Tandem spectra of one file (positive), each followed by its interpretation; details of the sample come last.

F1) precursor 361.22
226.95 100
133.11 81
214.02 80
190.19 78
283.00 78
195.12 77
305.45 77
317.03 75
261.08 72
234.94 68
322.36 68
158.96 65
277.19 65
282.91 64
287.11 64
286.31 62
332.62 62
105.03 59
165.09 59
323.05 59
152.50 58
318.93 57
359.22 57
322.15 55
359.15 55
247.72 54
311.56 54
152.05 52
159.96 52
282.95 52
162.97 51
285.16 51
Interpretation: Ion formula probably C25H29O2+. May be an in-source fragment. RT 331 s.

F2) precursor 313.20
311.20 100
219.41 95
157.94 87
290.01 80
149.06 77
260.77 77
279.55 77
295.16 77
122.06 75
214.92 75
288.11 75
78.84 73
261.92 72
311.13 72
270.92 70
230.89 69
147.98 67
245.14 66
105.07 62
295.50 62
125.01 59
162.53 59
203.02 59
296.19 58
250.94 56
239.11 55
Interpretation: Ion formula probably C17H29O5+. Another ion of the same compound would help confirm this. RT 376 s.

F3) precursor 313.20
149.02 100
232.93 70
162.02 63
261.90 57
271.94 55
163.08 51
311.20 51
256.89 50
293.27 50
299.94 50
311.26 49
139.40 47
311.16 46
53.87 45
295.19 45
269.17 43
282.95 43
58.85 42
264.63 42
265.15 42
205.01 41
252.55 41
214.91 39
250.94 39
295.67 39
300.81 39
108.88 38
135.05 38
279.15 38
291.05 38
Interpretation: Ion formula probably C17H29O5+. The call may need more than this one scan. RT 391 s.

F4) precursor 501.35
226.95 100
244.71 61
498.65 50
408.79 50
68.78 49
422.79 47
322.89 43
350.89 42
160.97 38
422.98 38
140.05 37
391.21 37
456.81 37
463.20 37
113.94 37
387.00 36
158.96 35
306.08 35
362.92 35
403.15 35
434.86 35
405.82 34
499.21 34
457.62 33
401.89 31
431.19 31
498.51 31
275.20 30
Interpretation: Ion formula probably C26H49N2O7+. Another ion of the same compound would help confirm this. RT 478 s.

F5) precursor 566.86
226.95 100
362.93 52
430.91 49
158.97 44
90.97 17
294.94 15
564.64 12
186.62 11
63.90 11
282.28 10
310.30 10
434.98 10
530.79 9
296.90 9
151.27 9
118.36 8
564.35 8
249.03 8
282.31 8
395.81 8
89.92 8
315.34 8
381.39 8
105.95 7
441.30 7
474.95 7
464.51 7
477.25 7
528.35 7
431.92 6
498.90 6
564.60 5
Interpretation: Likely inorganic or metal-containing ion. A better scan would help confirm this. RT 641 s.

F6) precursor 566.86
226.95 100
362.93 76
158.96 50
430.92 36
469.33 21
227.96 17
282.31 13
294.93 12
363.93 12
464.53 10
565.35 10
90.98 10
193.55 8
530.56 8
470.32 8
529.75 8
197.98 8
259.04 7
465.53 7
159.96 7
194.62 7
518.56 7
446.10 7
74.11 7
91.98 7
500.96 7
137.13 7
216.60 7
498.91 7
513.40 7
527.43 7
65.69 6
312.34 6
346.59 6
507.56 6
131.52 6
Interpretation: Likely inorganic or metal-containing ion. A better scan would help confirm this. RT 672 s.

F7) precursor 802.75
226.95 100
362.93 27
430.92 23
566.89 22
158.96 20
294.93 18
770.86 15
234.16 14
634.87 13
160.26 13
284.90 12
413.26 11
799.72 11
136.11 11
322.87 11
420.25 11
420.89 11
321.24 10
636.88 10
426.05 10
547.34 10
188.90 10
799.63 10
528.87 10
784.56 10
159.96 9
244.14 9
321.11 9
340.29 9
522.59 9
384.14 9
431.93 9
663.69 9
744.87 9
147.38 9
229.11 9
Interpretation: Ion formula probably C55H96NO2+. The call may need more than this one scan. RT 733 s.

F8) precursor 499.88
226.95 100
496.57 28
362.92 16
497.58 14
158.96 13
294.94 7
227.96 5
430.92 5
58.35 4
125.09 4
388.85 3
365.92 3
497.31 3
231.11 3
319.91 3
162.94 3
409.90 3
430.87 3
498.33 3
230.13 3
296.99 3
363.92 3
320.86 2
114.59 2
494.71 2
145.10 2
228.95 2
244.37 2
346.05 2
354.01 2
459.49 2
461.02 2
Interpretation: Likely inorganic or metal-containing ion. A better scan would help confirm this. RT 739 s.

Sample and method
Source: Cyanobacteria
Acquired on: maXis
Preparation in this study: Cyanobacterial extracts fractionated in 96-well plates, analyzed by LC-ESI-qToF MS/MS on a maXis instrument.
Method: LC-ESI-qToF MS/MS, maXis
Dataset: Cyanobacteria
